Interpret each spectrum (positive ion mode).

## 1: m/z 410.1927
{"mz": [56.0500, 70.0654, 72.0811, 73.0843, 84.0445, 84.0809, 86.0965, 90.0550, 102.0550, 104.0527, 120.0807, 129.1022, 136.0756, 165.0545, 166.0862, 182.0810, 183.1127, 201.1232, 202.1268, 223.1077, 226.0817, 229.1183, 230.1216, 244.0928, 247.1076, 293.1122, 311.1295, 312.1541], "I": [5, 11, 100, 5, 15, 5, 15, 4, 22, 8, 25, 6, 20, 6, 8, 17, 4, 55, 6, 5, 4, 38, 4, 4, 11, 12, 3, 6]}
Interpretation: [M+H]+ of C19H27N3O7; a weak lead is Glu-Val-Tyr, CC(C)C(NC(=O)C(N)CCC(=O)O)C(=O)NC(Cc1ccc(O)cc1)C(=O)O or something close to it. RT 1.4 min.
Peak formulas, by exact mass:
56.0500 C3H6N+
70.0654 C4H8N+
72.0811 C4H10N+
84.0445 C4H6NO+
84.0809 C5H10N+
86.0965 C5H12N+
102.0550 C4H8NO2+
136.0756 C8H10NO+
165.0545 C9H9O3+
166.0862 C9H12NO2+
182.0810 C9H12NO3+
183.1127 C9H15N2O2+
201.1232 C9H17N2O3+
223.1077 C11H15N2O3+
229.1183 C10H17N2O4+
247.1076 C13H15N2O3+
293.1122 C14H17N2O5+
312.1541 C14H22N3O5+ loss of C5H6O2
Ranked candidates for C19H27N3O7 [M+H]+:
Val-Glu-Tyr, CC(C)C(N)C(=O)NC(CCC(=O)O)C(=O)NC(Cc1ccc(O)cc1)C(=O)O 0.15
Glu-Val-Tyr, CC(C)C(NC(=O)C(N)CCC(=O)O)C(=O)NC(Cc1ccc(O)cc1)C(=O)O 0.09
not listed 0.76

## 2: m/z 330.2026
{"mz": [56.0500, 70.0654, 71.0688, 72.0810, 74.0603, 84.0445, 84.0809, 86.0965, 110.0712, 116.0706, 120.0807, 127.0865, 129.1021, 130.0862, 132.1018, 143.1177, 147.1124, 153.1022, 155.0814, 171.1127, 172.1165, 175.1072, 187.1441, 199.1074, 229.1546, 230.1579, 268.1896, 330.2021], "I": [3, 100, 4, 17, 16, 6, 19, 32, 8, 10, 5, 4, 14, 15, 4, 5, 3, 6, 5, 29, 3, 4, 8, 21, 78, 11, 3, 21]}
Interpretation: Likely formula C15H27N3O5 ([M+H]+, ion C15H28N3O5+). Class: Carboxylic acids and derivatives. RT 1.5 min.
Peak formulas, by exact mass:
70.0654 C4H8N+
72.0810 C4H10N+
74.0603 C3H8NO+
84.0445 C4H6NO+
84.0809 C5H10N+
86.0965 C5H12N+
110.0712 C5H8N3+
116.0706 C5H10NO2+
127.0865 C6H11N2O+
130.0862 C6H12NO2+
132.1018 C6H14NO2+
143.1177 C7H15N2O+
153.1022 C8H13N2O+
155.0814 C7H11N2O2+
171.1127 C8H15N2O2+
187.1441 C9H19N2O2+
199.1074 C9H15N2O3+
229.1546 C11H21N2O3+
330.2021 precursor
Ranked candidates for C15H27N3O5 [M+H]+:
Thr-Ile-Pro, CCC(C)C(NC(=O)C(N)C(C)O)C(=O)N1CCCC1C(=O)O 0.18
Thr-Pro-Ile, CCC(C)C(NC(=O)C1CCCN1C(=O)C(N)C(C)O)C(=O)O 0.04
not listed 0.78

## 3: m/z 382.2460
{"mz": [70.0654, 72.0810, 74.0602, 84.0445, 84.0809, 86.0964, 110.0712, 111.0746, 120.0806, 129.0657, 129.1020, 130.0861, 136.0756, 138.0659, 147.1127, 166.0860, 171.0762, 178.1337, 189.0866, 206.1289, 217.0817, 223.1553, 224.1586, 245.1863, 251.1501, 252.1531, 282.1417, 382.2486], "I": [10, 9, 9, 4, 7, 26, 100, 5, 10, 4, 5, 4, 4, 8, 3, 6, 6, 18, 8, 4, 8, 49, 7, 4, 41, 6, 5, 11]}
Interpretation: [M+H]+ of C18H31N5O4; a weak lead is CCC(C)C(NC(=O)C(Cc1cnc[nH]1)NC(=O)C(N)CC(C)C)C(=O)O or something close to it. Class: Polypeptides. RT 1.6 min.
Peak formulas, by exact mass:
70.0654 C4H8N+
72.0810 C4H10N+
74.0602 C3H8NO+
84.0445 C4H6NO+
84.0809 C5H10N+
86.0964 C5H12N+
110.0712 C5H8N3+
129.0657 C5H9N2O2+
130.0861 C6H12NO2+
136.0756 C8H10NO+
138.0659 C6H8N3O+
166.0860 C9H12NO2+
171.0762 C7H11N2O3+
178.1337 C10H16N3+
189.0866 C7H13N2O4+
206.1289 C11H16N3O+
223.1553 C11H19N4O+
251.1501 C12H19N4O2+
382.2486 precursor

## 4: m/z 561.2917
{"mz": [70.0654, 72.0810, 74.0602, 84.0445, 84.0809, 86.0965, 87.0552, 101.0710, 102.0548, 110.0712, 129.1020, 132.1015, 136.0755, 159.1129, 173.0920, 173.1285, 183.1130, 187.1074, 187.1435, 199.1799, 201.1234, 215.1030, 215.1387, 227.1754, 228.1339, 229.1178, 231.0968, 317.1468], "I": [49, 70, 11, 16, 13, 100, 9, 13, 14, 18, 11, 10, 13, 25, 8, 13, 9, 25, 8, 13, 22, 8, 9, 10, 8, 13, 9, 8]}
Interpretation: Likely formula C14H20N2O4 ([2M+H]+, ion C28H41N4O8+). Another ion of the same compound would help confirm this. RT 1.7 min.
Peak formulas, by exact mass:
70.0654 C4H8N+
72.0810 C4H10N+
74.0602 C3H8NO+
84.0445 C4H6NO+
84.0809 C5H10N+
86.0965 C5H12N+
87.0552 C3H7N2O+
101.0710 C4H9N2O+
102.0548 C4H8NO2+
110.0712 C5H8N3+
132.1015 C6H14NO2+
136.0755 C8H10NO+
159.1129 C7H15N2O2+
173.0920 C7H13N2O3+
173.1285 C8H17N2O2+
183.1130 C9H15N2O2+
187.1074 C8H15N2O3+
187.1435 C9H19N2O2+
199.1799 C11H23N2O+
201.1234 C9H17N2O3+
215.1030 C9H15N2O4+
215.1387 C10H19N2O3+
227.1754 C12H23N2O2+
228.1339 C10H18N3O3+
229.1178 C10H17N2O4+
231.0968 C9H15N2O5+

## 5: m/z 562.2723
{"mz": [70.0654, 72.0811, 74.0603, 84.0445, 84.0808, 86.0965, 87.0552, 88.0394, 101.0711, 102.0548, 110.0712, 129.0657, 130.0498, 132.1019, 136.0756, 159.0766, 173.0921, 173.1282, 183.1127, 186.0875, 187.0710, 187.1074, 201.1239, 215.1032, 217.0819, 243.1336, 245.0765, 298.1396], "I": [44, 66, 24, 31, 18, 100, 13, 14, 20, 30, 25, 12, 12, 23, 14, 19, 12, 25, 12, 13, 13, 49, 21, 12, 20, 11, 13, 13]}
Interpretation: Ion formula probably C23H40N5O11+. RT 1.5 min.
Peak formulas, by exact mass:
70.0654 C4H8N+
72.0811 C4H10N+
74.0603 C3H8NO+
84.0445 C4H6NO+
84.0808 C5H10N+
86.0965 C5H12N+
87.0552 C3H7N2O+
88.0394 C3H6NO2+
101.0711 C4H9N2O+
102.0548 C4H8NO2+
110.0712 C5H8N3+
129.0657 C5H9N2O2+
130.0498 C5H8NO3+
132.1019 C6H14NO2+
136.0756 C8H10NO+
159.0766 C6H11N2O3+
173.0921 C7H13N2O3+
173.1282 C8H17N2O2+
183.1127 C9H15N2O2+
186.0875 C7H12N3O3+
187.0710 C7H11N2O4+
187.1074 C8H15N2O3+
201.1239 C9H17N2O3+
215.1032 C9H15N2O4+
217.0819 C8H13N2O5+
243.1336 C11H19N2O4+
245.0765 C9H13N2O6+
298.1396 C13H20N3O5+

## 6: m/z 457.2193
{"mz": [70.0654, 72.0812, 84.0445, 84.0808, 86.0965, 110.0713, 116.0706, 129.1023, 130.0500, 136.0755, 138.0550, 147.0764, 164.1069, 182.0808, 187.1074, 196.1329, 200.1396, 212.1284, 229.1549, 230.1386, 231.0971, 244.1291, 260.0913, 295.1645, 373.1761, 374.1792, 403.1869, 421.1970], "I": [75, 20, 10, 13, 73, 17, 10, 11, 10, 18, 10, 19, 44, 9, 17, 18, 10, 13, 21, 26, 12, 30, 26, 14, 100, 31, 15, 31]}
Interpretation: Precursor loses 2 H2O to 421.1970, 3 H2O to 403.1869. Fragments with one fitting formula: 147.0764 C5H11N2O3+, 130.0500 C5H8NO3+, 116.0706 C5H10NO2+, 86.0965 C5H12N+, 84.0808 C5H10N+, 84.0445 C4H6NO+, 72.0812 C4H10N+, 70.0654 C4H8N+. Formula candidates: C22H29N6O5+, score 0.37; C21H33N2O9+, score 0.14. RT 1.4 min.

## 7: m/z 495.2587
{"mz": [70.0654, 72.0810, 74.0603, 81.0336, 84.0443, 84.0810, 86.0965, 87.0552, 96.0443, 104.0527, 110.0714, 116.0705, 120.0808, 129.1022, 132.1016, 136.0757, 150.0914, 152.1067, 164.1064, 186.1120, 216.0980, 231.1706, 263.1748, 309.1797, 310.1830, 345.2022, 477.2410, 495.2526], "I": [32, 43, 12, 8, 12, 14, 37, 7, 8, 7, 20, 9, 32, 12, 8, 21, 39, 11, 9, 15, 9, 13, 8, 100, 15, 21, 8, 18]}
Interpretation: Ion formula probably C22H35N6O7+. This scan alone may not settle the call. RT 1.5 min.
Peak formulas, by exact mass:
70.0654 C4H8N+
72.0810 C4H10N+
74.0603 C3H8NO+
81.0336 C5H5O+
84.0443 C4H6NO+
84.0810 C5H10N+
86.0965 C5H12N+
87.0552 C3H7N2O+
96.0443 C5H6NO+
110.0714 C5H8N3+
116.0705 C5H10NO2+
132.1016 C6H14NO2+
136.0757 C8H10NO+
150.0914 C9H12NO+
152.1067 C9H14NO+
164.1064 C10H14NO+
186.1120 C9H16NO3+
216.0980 C8H14N3O4+
231.1706 C11H23N2O3+
263.1748 C15H23N2O2+
309.1797 C16H25N2O4+
495.2526 precursor

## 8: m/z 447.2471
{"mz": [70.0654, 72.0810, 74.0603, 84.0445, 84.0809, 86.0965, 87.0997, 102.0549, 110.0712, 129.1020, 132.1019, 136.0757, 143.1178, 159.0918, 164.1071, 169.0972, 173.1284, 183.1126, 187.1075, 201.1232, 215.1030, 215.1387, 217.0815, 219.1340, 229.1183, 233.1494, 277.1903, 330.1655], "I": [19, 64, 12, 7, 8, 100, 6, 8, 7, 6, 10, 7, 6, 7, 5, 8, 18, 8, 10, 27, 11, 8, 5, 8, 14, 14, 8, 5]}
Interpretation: Likely formula C19H34N4O8 ([M+H]+, ion C19H35N4O8+). This scan alone may not settle the call. RT 1.7 min.
Peak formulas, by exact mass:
70.0654 C4H8N+
72.0810 C4H10N+
74.0603 C3H8NO+
84.0445 C4H6NO+
84.0809 C5H10N+
86.0965 C5H12N+
102.0549 C4H8NO2+
110.0712 C5H8N3+
132.1019 C6H14NO2+
136.0757 C8H10NO+
143.1178 C7H15N2O+
159.0918 C10H11N2+
164.1071 C10H14NO+
169.0972 C8H13N2O2+
173.1284 C8H17N2O2+
183.1126 C9H15N2O2+
187.1075 C8H15N2O3+
201.1232 C9H17N2O3+
215.1030 C9H15N2O4+
215.1387 C10H19N2O3+
217.0815 C8H13N2O5+
219.1340 C9H19N2O4+
229.1183 C10H17N2O4+
233.1494 C10H21N2O4+
277.1903 C16H25N2O2+
330.1655 C14H24N3O6+

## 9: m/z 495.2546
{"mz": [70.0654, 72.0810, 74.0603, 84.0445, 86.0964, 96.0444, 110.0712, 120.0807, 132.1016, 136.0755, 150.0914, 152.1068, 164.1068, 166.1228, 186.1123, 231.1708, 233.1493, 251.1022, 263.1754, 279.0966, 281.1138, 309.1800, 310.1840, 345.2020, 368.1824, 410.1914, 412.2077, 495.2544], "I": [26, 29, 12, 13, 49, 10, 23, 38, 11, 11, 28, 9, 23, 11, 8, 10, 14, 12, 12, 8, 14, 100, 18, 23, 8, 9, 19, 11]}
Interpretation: Likely formula C22H34N6O7 ([M+H]+, ion C22H35N6O7+). This scan alone may not settle the call. RT 1.3 min.
Peak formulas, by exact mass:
70.0654 C4H8N+
72.0810 C4H10N+
74.0603 C3H8NO+
84.0445 C4H6NO+
86.0964 C5H12N+
96.0444 C5H6NO+
110.0712 C5H8N3+
132.1016 C6H14NO2+
136.0755 C8H10NO+
150.0914 C9H12NO+
152.1068 C9H14NO+
164.1068 C10H14NO+
166.1228 C10H16NO+
186.1123 C9H16NO3+
231.1708 C11H23N2O3+
233.1493 C10H21N2O4+
251.1022 C12H15N2O4+
263.1754 C15H23N2O2+
279.0966 C13H15N2O5+
281.1138 C13H17N2O5+
309.1800 C16H25N2O4+
368.1824 C17H26N3O6+
410.1914 C19H28N3O7+ loss of C3H7N3
412.2077 C19H30N3O7+ loss of C3H5N3
495.2544 precursor

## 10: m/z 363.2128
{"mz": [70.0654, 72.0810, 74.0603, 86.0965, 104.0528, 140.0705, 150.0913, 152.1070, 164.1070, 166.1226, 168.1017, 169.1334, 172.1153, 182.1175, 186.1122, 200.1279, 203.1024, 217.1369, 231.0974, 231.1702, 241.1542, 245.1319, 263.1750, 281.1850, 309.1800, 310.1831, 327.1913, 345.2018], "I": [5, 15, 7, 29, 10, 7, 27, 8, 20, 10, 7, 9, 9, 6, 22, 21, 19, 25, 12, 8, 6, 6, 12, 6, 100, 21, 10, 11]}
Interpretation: Likely formula C16H30N2O7 ([M+H]+, ion C16H31N2O7+). RT 1.3 min.
Peak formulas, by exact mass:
70.0654 C4H8N+
72.0810 C4H10N+
74.0603 C3H8NO+
86.0965 C5H12N+
140.0705 C7H10NO2+
150.0913 C9H12NO+
152.1070 C9H14NO+
164.1070 C10H14NO+
166.1226 C10H16NO+
168.1017 C9H14NO2+
169.1334 C9H17N2O+
182.1175 C10H16NO2+
186.1122 C9H16NO3+
200.1279 C10H18NO3+
203.1024 C8H15N2O4+
231.0974 C9H15N2O5+
231.1702 C11H23N2O3+
241.1542 C12H21N2O3+
263.1750 C15H23N2O2+
281.1850 C15H25N2O3+ loss of CH6O4
309.1800 C16H25N2O4+ loss of 3 H2O
327.1913 C16H27N2O5+ loss of 2 H2O
345.2018 C16H29N2O6+ loss of H2O

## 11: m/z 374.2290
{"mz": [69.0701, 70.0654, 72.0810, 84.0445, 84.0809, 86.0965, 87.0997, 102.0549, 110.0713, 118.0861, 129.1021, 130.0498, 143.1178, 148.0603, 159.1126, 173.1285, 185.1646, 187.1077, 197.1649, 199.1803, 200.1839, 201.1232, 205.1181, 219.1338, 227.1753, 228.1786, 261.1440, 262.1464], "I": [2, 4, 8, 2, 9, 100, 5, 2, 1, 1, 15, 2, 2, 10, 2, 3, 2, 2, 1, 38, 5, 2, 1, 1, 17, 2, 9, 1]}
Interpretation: [M+H]+ of C17H31N3O6; a weak lead is Ile-Ile-Glu, CCC(C)C(N)C(=O)NC(C(=O)NC(CCC(=O)O)C(=O)O)C(C)CC or something close to it. RT 1.5 min.
Peak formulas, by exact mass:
72.0810 C4H10N+
84.0809 C5H10N+
86.0965 C5H12N+
148.0603 C5H10NO4+
199.1803 C11H23N2O+
227.1753 C12H23N2O2+
261.1440 C11H21N2O5+
Ranked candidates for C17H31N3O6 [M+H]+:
Ile-Ile-Glu, CCC(C)C(N)C(=O)NC(C(=O)NC(CCC(=O)O)C(=O)O)C(C)CC 0.16
Leu-Leu-Glu, CC(C)CC(N)C(=O)NC(CC(C)C)C(=O)NC(CCC(=O)O)C(=O)O 0.10
Ile-Leu-Glu, CCC(C)C(N)C(=O)NC(CC(C)C)C(=O)NC(CCC(=O)O)C(=O)O 0.07
Leu-Ile-Glu, CCC(C)C(NC(=O)C(N)CC(C)C)C(=O)NC(CCC(=O)O)C(=O)O 0.05
not listed 0.62

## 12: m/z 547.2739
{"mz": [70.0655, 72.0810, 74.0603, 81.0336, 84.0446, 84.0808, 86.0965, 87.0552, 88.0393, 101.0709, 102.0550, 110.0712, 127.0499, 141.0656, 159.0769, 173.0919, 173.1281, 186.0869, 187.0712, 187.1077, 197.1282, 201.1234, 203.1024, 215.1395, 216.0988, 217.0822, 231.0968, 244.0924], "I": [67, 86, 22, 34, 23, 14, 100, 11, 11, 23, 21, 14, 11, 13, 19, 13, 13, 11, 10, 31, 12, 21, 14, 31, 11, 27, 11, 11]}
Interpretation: Ion formula probably C22H39N6O10+. The call may need more than this one scan. RT 1.4 min.
Peak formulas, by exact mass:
70.0655 C4H8N+
72.0810 C4H10N+
74.0603 C3H8NO+
81.0336 C5H5O+
84.0446 C4H6NO+
84.0808 C5H10N+
86.0965 C5H12N+
87.0552 C3H7N2O+
88.0393 C3H6NO2+
101.0709 C4H9N2O+
102.0550 C4H8NO2+
110.0712 C5H8N3+
127.0499 C5H7N2O2+
141.0656 C6H9N2O2+
159.0769 C6H11N2O3+
173.0919 C7H13N2O3+
173.1281 C8H17N2O2+
186.0869 C7H12N3O3+
187.0712 C7H11N2O4+
187.1077 C8H15N2O3+
197.1282 C10H17N2O2+
201.1234 C9H17N2O3+
203.1024 C8H15N2O4+
215.1395 C10H19N2O3+
216.0988 C8H14N3O4+
231.0968 C9H15N2O5+
244.0924 C9H14N3O5+

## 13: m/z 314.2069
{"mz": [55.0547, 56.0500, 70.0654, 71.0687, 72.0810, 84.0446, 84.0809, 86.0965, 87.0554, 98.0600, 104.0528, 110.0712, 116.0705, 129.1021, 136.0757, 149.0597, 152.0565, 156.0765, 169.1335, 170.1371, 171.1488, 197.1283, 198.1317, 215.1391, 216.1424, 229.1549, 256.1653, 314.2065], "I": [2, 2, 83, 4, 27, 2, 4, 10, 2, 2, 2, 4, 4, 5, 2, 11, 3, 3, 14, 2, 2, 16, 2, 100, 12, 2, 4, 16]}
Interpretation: [M+H]+ of C15H27N3O4; a weak lead is Val-Pro-Val, CC(C)C(N)C(=O)N1CCCC1C(=O)NC(C(=O)O)C(C)C or something close to it. RT 1.3 min.
Peak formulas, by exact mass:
70.0654 C4H8N+
72.0810 C4H10N+
84.0809 C5H10N+
86.0965 C5H12N+
116.0705 C5H10NO2+
149.0597 C9H9O2+
169.1335 C9H17N2O+
197.1283 C10H17N2O2+
215.1391 C10H19N2O3+ loss of C5H9NO
314.2065 precursor
Ranked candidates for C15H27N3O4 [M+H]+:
Val-Pro-Val, CC(C)C(N)C(=O)N1CCCC1C(=O)NC(C(=O)O)C(C)C 0.55
not listed 0.45

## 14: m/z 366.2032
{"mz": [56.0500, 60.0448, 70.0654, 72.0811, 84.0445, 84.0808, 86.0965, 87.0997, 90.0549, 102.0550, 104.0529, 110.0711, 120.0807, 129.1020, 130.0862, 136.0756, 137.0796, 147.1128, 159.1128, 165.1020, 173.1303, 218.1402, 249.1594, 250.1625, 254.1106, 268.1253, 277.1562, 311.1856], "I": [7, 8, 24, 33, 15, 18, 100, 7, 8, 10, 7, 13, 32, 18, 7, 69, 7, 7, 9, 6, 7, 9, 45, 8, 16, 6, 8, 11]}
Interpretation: [M+H]+ of C18H27N3O5; a weak lead is Leu-Tyr-Ala, CC(C)CC(N)C(=O)NC(Cc1ccc(O)cc1)C(=O)NC(C)C(=O)O or something close to it. RT 1.3 min.
Peak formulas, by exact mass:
56.0500 C3H6N+
60.0448 C2H6NO+
70.0654 C4H8N+
72.0811 C4H10N+
84.0445 C4H6NO+
84.0808 C5H10N+
86.0965 C5H12N+
90.0549 C3H8NO2+
102.0550 C4H8NO2+
110.0711 C5H8N3+
130.0862 C6H12NO2+
136.0756 C8H10NO+
147.1128 C6H15N2O2+
159.1128 C7H15N2O2+
165.1020 C9H13N2O+
249.1594 C14H21N2O2+
277.1562 C15H21N2O3+ loss of C3H7NO2
311.1856 C17H27O5+ loss of CHN3
Ranked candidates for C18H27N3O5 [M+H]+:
Leu-Tyr-Ala, CC(C)CC(N)C(=O)NC(Cc1ccc(O)cc1)C(=O)NC(C)C(=O)O 0.10
Ile-Tyr-Ala, CCC(C)C(N)C(=O)NC(Cc1ccc(O)cc1)C(=O)NC(C)C(=O)O 0.06
not listed 0.84

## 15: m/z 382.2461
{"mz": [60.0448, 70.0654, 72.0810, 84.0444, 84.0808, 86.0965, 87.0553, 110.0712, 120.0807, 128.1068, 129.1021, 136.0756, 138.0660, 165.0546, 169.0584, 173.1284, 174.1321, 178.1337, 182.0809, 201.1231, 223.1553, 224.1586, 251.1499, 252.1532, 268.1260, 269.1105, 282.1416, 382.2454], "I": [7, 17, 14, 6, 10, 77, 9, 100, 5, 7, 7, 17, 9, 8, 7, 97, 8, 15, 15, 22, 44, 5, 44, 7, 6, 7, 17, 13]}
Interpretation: [M+H]+ of C18H31N5O4; a weak lead is CCC(C)C(NC(=O)C(Cc1cnc[nH]1)NC(=O)C(N)CC(C)C)C(=O)O or something close to it. Class: Polypeptides. RT 1.8 min.
Peak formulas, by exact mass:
60.0448 C2H6NO+
70.0654 C4H8N+
72.0810 C4H10N+
84.0444 C4H6NO+
84.0808 C5H10N+
86.0965 C5H12N+
87.0553 C3H7N2O+
110.0712 C5H8N3+
128.1068 C7H14NO+
136.0756 C8H10NO+
138.0660 C6H8N3O+
165.0546 C9H9O3+
173.1284 C8H17N2O2+
178.1337 C10H16N3+
182.0809 C9H12NO3+
201.1231 C9H17N2O3+
223.1553 C11H19N4O+
251.1499 C12H19N4O2+
382.2454 precursor

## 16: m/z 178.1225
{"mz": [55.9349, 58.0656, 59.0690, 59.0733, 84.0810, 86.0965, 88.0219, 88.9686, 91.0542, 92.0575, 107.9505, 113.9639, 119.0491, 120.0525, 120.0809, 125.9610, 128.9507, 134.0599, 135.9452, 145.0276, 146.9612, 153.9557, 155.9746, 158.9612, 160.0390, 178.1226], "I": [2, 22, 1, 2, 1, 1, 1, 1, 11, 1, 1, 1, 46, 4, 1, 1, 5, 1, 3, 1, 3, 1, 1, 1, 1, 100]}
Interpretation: [M]+ of C11H16NO, probably trimethyl(phenacyl)azanium, C[N+](C)(C)CC(=O)c1ccccc1. This scan alone may not settle the call. RT 1.4 min.
Peak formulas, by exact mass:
58.0656 C3H8N+ dimethyliminium
91.0542 C7H7+ loss of C4H9NO
119.0491 C8H7O+ loss of C3H9N
178.1226 precursor
Ranked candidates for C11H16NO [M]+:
trimethyl(phenacyl)azanium, C[N+](C)(C)CC(=O)c1ccccc1 0.72
not listed 0.28

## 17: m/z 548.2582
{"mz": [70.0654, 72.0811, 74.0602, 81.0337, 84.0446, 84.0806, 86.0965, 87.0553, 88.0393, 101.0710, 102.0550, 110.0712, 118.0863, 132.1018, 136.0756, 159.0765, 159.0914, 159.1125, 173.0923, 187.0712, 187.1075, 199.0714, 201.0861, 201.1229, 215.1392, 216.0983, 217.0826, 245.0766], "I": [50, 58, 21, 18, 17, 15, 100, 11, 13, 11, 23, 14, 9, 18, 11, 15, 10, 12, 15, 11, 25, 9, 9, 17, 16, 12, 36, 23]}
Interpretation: Ion formula probably C22H38N5O11+. RT 1.5 min.
Peak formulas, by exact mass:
70.0654 C4H8N+
72.0811 C4H10N+
74.0602 C3H8NO+
81.0337 C5H5O+
84.0446 C4H6NO+
84.0806 C5H10N+
86.0965 C5H12N+
87.0553 C3H7N2O+
88.0393 C3H6NO2+
101.0710 C4H9N2O+
102.0550 C4H8NO2+
110.0712 C5H8N3+
118.0863 C5H12NO2+
132.1018 C6H14NO2+
136.0756 C8H10NO+
159.0765 C6H11N2O3+
159.0914 C10H11N2+
159.1125 C7H15N2O2+
173.0923 C7H13N2O3+
187.0712 C7H11N2O4+
187.1075 C8H15N2O3+
199.0714 C8H11N2O4+
201.0861 C8H13N2O4+
201.1229 C9H17N2O3+
215.1392 C10H19N2O3+
216.0983 C8H14N3O4+
217.0826 C8H13N2O5+
245.0766 C9H13N2O6+

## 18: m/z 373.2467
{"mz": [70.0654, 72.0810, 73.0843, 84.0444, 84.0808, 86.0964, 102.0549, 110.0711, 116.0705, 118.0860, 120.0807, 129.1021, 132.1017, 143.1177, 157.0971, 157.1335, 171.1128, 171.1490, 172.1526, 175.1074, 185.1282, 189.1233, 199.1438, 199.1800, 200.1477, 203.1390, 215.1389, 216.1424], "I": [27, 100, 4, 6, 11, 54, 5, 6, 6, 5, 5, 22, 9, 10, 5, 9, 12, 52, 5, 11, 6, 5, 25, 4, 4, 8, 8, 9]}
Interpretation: Likely formula C17H32N4O5 ([M+H]+, ion C17H33N4O5+). RT 1.8 min.
Peak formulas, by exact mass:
70.0654 C4H8N+
72.0810 C4H10N+
84.0444 C4H6NO+
84.0808 C5H10N+
86.0964 C5H12N+
102.0549 C4H8NO2+
110.0711 C5H8N3+
116.0705 C5H10NO2+
118.0860 C5H12NO2+
132.1017 C6H14NO2+
143.1177 C7H15N2O+
157.0971 C7H13N2O2+
157.1335 C8H17N2O+
171.1128 C8H15N2O2+
171.1490 C9H19N2O+
175.1074 C7H15N2O3+
185.1282 C9H17N2O2+
189.1233 C8H17N2O3+
199.1438 C10H19N2O2+
203.1390 C9H19N2O3+
215.1389 C10H19N2O3+

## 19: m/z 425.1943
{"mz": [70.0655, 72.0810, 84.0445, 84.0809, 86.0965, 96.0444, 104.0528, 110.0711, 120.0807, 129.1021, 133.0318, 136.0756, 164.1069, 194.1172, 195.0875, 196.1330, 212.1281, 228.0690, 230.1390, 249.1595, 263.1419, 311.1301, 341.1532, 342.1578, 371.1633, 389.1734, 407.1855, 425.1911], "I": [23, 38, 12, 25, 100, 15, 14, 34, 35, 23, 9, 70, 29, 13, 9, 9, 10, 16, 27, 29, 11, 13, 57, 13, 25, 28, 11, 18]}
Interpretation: Ion formula probably C20H29N2O8+. This scan alone may not settle the call. RT 1.3 min.
Peak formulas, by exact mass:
70.0655 C4H8N+
72.0810 C4H10N+
84.0445 C4H6NO+
84.0809 C5H10N+
86.0965 C5H12N+
96.0444 C5H6NO+
136.0756 C8H10NO+
164.1069 C10H14NO+
194.1172 C11H16NO2+
196.1330 C11H18NO2+
212.1281 C11H18NO3+
230.1390 C11H20NO4+
249.1595 C14H21N2O2+
263.1419 C19H19O+
425.1911 precursor
Ranked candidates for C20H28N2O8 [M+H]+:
O=C(O)C(Cc1ccccc1)NC(=O)C1CCCN1CC(=O)C(O)C(O)C(O)CO (in silico) 0.07
O=C(O)C(Cc1ccccc1)NC(=O)C1CCCN1CC1(O)OC(CO)C(O)C1O (in silico) 0.05
not listed 0.88

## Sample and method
Source: Mus musculus
Mass spectrometer: Q Exactive
Run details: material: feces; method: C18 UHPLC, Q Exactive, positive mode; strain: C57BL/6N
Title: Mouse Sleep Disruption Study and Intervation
Keywords: Sleep Disruption
